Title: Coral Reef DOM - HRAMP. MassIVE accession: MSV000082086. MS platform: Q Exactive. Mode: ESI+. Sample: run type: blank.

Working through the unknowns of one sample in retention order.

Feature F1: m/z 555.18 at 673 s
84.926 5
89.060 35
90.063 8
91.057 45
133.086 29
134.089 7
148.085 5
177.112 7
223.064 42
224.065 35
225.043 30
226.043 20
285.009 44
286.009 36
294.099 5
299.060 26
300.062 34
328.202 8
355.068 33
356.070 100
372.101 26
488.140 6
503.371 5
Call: No confident formula. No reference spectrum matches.

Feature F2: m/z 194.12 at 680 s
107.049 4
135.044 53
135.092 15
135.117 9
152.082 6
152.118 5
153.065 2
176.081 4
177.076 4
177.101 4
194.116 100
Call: No confident formula. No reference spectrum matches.

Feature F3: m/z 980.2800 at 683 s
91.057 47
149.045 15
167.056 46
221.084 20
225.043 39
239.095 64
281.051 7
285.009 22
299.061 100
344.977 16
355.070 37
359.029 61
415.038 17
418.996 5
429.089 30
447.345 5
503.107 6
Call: Reads as siloxane background ion. Estimated probability 0.95.

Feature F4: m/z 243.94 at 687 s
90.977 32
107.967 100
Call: Likely salt cluster ion: C2NO5F3Na3+. Estimated probability 0.97.

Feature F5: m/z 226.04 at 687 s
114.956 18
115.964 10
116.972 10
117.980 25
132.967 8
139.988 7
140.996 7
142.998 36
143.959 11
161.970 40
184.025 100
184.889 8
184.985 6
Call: Reads as inorganic or metal-containing ion. Estimated probability 0.80.

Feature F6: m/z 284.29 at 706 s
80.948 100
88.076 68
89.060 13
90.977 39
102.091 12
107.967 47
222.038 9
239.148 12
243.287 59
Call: No confident formula. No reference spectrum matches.

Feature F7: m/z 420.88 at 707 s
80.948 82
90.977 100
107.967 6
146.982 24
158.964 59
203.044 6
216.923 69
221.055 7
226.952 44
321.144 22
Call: Reads as inorganic or metal-containing ion. Estimated probability 0.80.

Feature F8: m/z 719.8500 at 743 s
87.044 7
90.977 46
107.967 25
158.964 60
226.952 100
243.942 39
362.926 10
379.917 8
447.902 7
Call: Likely salt cluster ion: C9H9NO21Na11+. Estimated probability 0.83.
